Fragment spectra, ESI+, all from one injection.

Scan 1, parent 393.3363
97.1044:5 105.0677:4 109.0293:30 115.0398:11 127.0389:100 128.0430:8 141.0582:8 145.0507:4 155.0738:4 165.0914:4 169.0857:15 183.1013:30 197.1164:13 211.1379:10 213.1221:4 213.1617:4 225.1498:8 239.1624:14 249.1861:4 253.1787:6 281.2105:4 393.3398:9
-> Tentative composition C25H45O3+. A better scan would help confirm this. RT = 528 s.
Peak assignments: m/z 393.3398 precursor; m/z 281.2105 C17H29O3+; m/z 253.1787 C15H25O3+; m/z 197.1164 C11H17O3+; m/z 183.1013 C10H15O3+; m/z 169.0857 C9H13O3+; m/z 127.0389 C6H7O3+; m/z 115.0398 C5H7O3+; m/z 109.0293 C6H5O2+
Possible structures for C25H44O3 [M+H]+ (probability): CCC1C(O)C2C3CCC(C(C)CCO)C3(C)CCC2C2(C)CCC(O)CC12: 0.09; 3-(8-butylpentadecan-8-yloxy)benzene-1,2-diol, CCCCCCCC(CCCC)(CCCCCCC)Oc1cccc(O)c1O: 0.04; 3-(6-pentyltetradecan-6-yloxy)benzene-1,2-diol, CCCCCCCCC(CCCCC)(CCCCC)Oc1cccc(O)c1O: 0.04; 3-(7-hexyltridecan-7-yloxy)benzene-1,2-diol, CCCCCCC(CCCCCC)(CCCCCC)Oc1cccc(O)c1O: 0.03; something else: 0.80

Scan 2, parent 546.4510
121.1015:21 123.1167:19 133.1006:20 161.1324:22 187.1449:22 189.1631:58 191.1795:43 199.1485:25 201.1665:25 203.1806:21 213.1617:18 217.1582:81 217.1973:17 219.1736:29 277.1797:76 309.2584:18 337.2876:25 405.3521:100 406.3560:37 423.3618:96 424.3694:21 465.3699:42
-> Ion C34H60NO4+, likely [M+NH4]+ of C34H56O4; structure open. RT = 523 s.
Peak assignments: m/z 465.3699 C32H49O2+ loss of C2H11NO2; m/z 424.3694 C30H48O+•; m/z 277.1797 C17H25O3+; m/z 219.1736 C15H23O+; m/z 217.1582 C15H21O+; m/z 199.1485 C15H19+; m/z 191.1795 C14H23+; m/z 189.1631 C14H21+; m/z 161.1324 C12H17+; m/z 133.1006 C10H13+; m/z 123.1167 C9H15+; m/z 121.1015 C9H13+

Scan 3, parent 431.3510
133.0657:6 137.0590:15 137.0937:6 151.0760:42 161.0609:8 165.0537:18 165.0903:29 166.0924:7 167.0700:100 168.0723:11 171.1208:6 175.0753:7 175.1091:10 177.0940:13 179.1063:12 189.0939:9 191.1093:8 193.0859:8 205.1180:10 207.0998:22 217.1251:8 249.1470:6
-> Tentative composition C28H47O3+. RT = 551 s.
Peak assignments: m/z 249.1470 C15H21O3+; m/z 193.0859 C11H13O3+; m/z 179.1063 C11H15O2+; m/z 175.0753 C11H11O2+; m/z 167.0700 C9H11O3+; m/z 165.0903 C10H13O2+; m/z 165.0537 C9H9O3+; m/z 151.0760 C9H11O2+; m/z 137.0590 C8H9O2+
Possible structures for C28H46O3 [M+H]+ (probability): CC1=C(C)C2=C(CCC(C)(CCCC(C)CCCC(C)CCCC(C)C)O2)C(=O)C1=O: 0.11; CC(=CCC1=C(O)C(C)=C(C)C(=O)C1=O)CCCC(C)CCCC(C)CCCC(C)C: 0.06; Cc1c(O)cc2c(c1C)OC(C)(CCCC(C)CCCC(C)CCCC(C)C)CC2=O: 0.05; Cc1c(O)cc2c(c1C=O)OC(C)(CCCC(C)CCCC(C)CCCC(C)C)CC2: 0.03; something else: 0.75

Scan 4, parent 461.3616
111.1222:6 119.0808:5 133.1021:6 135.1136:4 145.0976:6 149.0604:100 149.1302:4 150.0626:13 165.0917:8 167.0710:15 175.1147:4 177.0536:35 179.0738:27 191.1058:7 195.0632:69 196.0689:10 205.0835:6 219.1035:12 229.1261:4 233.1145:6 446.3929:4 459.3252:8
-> Fragments with one fitting formula: 167.0710 C9H11O3+, 165.0917 C10H13O2+, 119.0808 C4H11N2O2+. Formula: undetermined. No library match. RT = 525 s

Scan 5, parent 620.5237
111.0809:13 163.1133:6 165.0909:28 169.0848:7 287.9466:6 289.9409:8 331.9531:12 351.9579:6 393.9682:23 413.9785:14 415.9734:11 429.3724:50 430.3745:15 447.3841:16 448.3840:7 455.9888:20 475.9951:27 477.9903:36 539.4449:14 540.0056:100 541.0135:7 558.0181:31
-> Tentative composition C38H70NO5+. Some main peaks are unassigned, so the spectrum may be mixed. RT = 537 s

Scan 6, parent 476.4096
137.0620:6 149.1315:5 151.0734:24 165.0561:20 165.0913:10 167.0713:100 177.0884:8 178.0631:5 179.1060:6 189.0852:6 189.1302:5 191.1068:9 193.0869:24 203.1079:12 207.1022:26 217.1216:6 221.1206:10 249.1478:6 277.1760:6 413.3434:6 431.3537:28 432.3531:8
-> Tentative composition C30H54NO3+. A better scan would help confirm this. RT = 555 s

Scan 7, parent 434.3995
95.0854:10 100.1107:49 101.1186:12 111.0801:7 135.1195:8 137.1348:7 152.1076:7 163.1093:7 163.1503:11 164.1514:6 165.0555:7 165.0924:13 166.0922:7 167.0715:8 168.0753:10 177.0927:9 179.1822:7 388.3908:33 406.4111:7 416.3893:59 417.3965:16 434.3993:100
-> Tentative composition C28H52NO2+. RT = 546 s

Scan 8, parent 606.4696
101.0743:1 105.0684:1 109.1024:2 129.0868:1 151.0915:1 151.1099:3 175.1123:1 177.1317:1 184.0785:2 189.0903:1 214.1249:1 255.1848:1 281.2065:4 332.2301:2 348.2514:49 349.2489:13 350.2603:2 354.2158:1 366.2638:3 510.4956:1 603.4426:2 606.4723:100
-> Ion C34H65NNaO6+, likely [M+Na]+ of C34H65NO6; structure open. This ion alone may not settle the call. RT = 556 s.
Peak assignments: m/z 606.4723 precursor; m/z 366.2638 C21H36NO4+; m/z 348.2514 C19H35NNaO3+; m/z 151.1099 C8H16NaO+

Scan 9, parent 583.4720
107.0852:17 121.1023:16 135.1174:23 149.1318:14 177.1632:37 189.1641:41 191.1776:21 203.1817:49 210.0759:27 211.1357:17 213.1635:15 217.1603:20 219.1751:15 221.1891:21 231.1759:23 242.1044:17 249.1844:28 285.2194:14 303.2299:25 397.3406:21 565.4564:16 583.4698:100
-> The ion is C38H63O4+. A better scan would help confirm this. RT = 528 s

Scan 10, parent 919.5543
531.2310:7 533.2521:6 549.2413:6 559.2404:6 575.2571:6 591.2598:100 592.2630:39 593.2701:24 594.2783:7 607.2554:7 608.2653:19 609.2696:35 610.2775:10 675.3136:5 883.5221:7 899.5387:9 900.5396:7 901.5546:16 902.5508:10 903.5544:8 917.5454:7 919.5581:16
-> Tentative composition C55H75N4O8+. RT = 543 s.
Peak assignments: m/z 919.5581 precursor; m/z 675.3136 C40H43N4O6+; m/z 610.2775 C37H40NO7+; m/z 609.2696 C35H37N4O6+; m/z 608.2653 C37H38NO7+; m/z 607.2554 C35H35N4O6+; m/z 594.2783 C32H40N3O8+; m/z 593.2701 C32H39N3O8+•; m/z 591.2598 C35H35N4O5+

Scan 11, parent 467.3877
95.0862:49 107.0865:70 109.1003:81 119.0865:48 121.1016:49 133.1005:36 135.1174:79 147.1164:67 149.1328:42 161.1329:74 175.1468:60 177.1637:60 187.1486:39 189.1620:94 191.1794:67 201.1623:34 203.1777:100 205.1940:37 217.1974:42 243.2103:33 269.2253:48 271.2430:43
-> Ion C32H51O2+, likely [M+H]+ of C32H50O2; structure open. RT = 542 s.
Peak assignments: m/z 271.2430 C20H31+; m/z 269.2253 C20H29+; m/z 243.2103 C18H27+; m/z 205.1940 C15H25+; m/z 191.1794 C14H23+; m/z 187.1486 C14H19+; m/z 177.1637 C13H21+; m/z 161.1329 C12H17+; m/z 149.1328 C11H17+; m/z 147.1164 C11H15+; m/z 135.1174 C10H15+; m/z 133.1005 C10H13+; m/z 121.1016 C9H13+; m/z 109.1003 C8H13+; m/z 95.0862 C7H11+

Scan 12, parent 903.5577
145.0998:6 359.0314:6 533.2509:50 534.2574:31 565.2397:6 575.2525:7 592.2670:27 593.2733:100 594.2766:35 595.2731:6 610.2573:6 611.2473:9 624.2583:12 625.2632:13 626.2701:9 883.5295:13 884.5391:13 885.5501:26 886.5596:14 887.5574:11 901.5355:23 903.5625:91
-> Tentative composition C55H75N4O7+. RT = 558 s.
Peak assignments: m/z 903.5625 precursor; m/z 886.5596 C55H74N4O6+•; m/z 885.5501 C55H73N4O6+ loss of H2O; m/z 625.2632 C35H37N4O7+; m/z 624.2583 C35H36N4O7+•; m/z 611.2473 C34H35N4O7+; m/z 610.2573 C35H36N3O7+; m/z 593.2733 C35H37N4O5+; m/z 592.2670 C37H38NO6+; m/z 534.2574 C30H36N3O6+; m/z 533.2509 C32H37O7+

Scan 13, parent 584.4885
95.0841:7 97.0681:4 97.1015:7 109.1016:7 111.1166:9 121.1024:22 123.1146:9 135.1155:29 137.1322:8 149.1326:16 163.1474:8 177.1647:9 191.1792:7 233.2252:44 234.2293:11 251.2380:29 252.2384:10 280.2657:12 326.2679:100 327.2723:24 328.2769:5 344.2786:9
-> Ion C34H66NO6+, likely [M+H]+ of C34H65NO6; structure open. Class: Carboxylic acids and derivatives. RT = 556 s.
Peak assignments: m/z 344.2786 C19H38NO4+; m/z 326.2679 C19H36NO3+; m/z 251.2380 C17H31O+; m/z 233.2252 C17H29+; m/z 191.1792 C14H23+; m/z 163.1474 C12H19+; m/z 149.1326 C11H17+; m/z 137.1322 C10H17+; m/z 111.1166 C8H15+; m/z 109.1016 C8H13+; m/z 97.1015 C7H13+
Possible structures for C34H65NO6 [M+H]+ (probability): CC(C)CCCCCCCCCCCC(CC(=O)NCC(=O)O)OC(=O)CC(O)CCCCCCCCCC(C)C (in silico): 0.19; something else: 0.81

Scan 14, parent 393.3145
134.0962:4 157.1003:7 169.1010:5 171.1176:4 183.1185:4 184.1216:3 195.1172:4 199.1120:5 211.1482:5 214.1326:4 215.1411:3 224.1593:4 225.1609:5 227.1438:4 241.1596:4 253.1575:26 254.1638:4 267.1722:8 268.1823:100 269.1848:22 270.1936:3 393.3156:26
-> Tentative composition C28H41O+. A better scan would help confirm this. RT = 541 s.
Peak assignments: m/z 393.3156 precursor; m/z 268.1823 C19H24O+•; m/z 253.1575 C18H21O+; m/z 227.1438 C16H19O+; m/z 211.1482 C16H19+; m/z 199.1120 C14H15O+; m/z 171.1176 C13H15+; m/z 169.1010 C13H13+; m/z 157.1003 C12H13+
Possible structures for C28H40O [M+H]+ (probability): Ergosta-4,6,8(14),22-tetraen-3-one, CC(C)C(C)C=CC(C)C1CCC2=C3C=CC4=CC(=O)CCC4(C)C3CCC21C: 0.34; C=C1C(=CC=C2CCCC3(C)C2CCC3C(C)C=CC=CC=O)CC(C)CC1C: 0.05; something else: 0.61

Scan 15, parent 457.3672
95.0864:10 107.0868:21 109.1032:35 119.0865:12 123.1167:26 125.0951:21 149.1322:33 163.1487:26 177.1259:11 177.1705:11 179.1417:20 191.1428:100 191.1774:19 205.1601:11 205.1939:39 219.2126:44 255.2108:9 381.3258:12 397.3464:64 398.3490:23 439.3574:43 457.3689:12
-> Precursor loses H2O to 439.3574, C2H4O2 to 397.3464. Fragments with one fitting formula: 163.1487 C12H19+, 149.1322 C11H17+, 123.1167 C9H15+. Formula: undetermined. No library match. RT = 544 s

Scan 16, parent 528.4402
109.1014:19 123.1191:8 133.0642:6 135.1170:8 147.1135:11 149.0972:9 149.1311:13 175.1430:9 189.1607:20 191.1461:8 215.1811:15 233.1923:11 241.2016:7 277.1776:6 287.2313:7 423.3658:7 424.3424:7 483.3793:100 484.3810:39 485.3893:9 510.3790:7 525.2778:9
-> Tentative composition C34H58NO3+. A better scan would help confirm this. RT = 530 s

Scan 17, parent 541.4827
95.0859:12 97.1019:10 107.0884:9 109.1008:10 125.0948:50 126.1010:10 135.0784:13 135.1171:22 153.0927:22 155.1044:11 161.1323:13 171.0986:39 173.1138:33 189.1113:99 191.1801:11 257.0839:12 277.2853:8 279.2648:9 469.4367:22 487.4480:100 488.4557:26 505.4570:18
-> Tentative composition C33H65O5+. RT = 548 s.
Peak assignments: m/z 487.4480 C33H59O2+ loss of 3 H2O; m/z 191.1801 C14H23+; m/z 189.1113 C9H17O4+; m/z 161.1323 C12H17+; m/z 135.1171 C10H15+; m/z 109.1008 C8H13+; m/z 97.1019 C7H13+; m/z 95.0859 C7H11+

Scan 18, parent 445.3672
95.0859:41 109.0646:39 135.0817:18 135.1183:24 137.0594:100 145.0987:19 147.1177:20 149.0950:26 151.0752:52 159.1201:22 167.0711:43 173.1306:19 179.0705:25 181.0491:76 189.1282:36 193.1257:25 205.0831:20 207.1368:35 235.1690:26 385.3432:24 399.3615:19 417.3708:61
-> The ion is C29H49O3+. RT = 526 s

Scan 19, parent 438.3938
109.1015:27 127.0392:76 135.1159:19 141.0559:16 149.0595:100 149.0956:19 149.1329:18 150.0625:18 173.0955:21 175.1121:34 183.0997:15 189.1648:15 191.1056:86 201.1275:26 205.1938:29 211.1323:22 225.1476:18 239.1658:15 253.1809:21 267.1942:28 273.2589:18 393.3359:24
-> Tentative composition C27H52NO3+. A better scan would help confirm this. RT = 529 s.
Peak assignments: m/z 393.3359 C25H45O3+ loss of C2H7N; m/z 267.1942 C16H27O3+; m/z 253.1809 C15H25O3+; m/z 225.1476 C13H21O3+; m/z 211.1323 C12H19O3+; m/z 201.1275 C14H17O+; m/z 191.1056 C12H15O2+; m/z 175.1121 C12H15O+; m/z 173.0955 C12H13O+; m/z 149.1329 C11H17+; m/z 149.0956 C10H13O+; m/z 149.0595 C9H9O2+; m/z 135.1159 C10H15+; m/z 127.0392 C6H7O3+; m/z 109.1015 C8H13+

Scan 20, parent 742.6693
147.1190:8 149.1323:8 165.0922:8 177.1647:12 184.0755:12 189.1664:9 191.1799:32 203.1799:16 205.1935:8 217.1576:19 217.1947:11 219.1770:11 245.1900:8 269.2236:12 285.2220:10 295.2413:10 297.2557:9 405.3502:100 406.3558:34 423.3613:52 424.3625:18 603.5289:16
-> Ion C48H88NO4+, likely [M+NH4]+ of C48H84O4; structure open. Class: Prenol lipids. A better scan would help confirm this. RT = 540 s.
Peak assignments: m/z 405.3502 C30H45+; m/z 295.2413 C22H31+; m/z 285.2220 C20H29O+; m/z 245.1900 C17H25O+; m/z 217.1947 C16H25+; m/z 217.1576 C15H21O+; m/z 203.1799 C15H23+; m/z 191.1799 C14H23+; m/z 184.0755 C12H10NO+; m/z 149.1323 C11H17+

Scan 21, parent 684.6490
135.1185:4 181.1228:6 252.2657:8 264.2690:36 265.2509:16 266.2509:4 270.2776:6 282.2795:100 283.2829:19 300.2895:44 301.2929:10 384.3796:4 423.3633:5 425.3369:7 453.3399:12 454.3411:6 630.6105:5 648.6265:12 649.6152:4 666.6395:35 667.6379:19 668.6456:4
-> Tentatively the lipid Cer 42:0;O4 (C42H85NO5, [M+H]+). A better scan would help confirm this. RT = 562 s.
Peak assignments: m/z 666.6395 C42H84NO4+ loss of H2O; m/z 648.6265 C42H82NO3+ loss of 2 H2O; m/z 300.2895 C18H38NO2+; m/z 282.2795 C18H36NO+; m/z 270.2776 C17H36NO+; m/z 264.2690 C18H34N+; m/z 181.1228 C11H17O2+

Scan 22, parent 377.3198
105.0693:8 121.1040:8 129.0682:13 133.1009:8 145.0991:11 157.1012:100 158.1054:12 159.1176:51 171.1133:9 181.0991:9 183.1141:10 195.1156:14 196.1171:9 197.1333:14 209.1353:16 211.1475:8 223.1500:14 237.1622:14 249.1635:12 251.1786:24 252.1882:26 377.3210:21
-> Tentative composition C28H41+. A better scan would help confirm this. RT = 534 s.
Peak assignments: m/z 377.3210 precursor; m/z 252.1882 C19H24+•; m/z 251.1786 C19H23+; m/z 249.1635 C19H21+; m/z 211.1475 C16H19+; m/z 197.1333 C15H17+; m/z 159.1176 C12H15+; m/z 157.1012 C12H13+; m/z 133.1009 C10H13+; m/z 105.0693 C8H9+
Possible structures (probability): 1alpha-hydroxyvitamin D2, C=C1C(=CC=C2CCCC3(C)C2CCC3C(C)C=CC(C)C(C)C)CC(O)CC1O as [M+H-2H2O]+: 0.25; Cc1c2c(cc3c1CCC1(C)C3CCC1C(C)C=CC(C)C(C)C)CCC=C2 as [M+H]+: 0.14; Cc1c2c(cc3c1CCC1(C)C3=CCC1C(C)C=CC(C)C(C)C)CCCC2 as [M+H]+: 0.05; something else: 0.56

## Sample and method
Source: Atta texana
MS platform: maXis
Study design: A laboratory Atta texana fungus garden fed maple leaves was deconstructed into maple leaves, four fungus garden layers (A to D, top to bottom) and three trash locations (top, middle, bottom). Extracts were profiled by LC-MS/MS to map how molecules change as plant material passes through the garden.
Material: ant trash material
Setting: trash location TB
Method: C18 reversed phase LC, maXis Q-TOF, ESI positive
Extract: dichloromethane-methanol (2:1)
Project: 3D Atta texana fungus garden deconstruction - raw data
Tags: Atta texana, Fungus-growing Atta texana
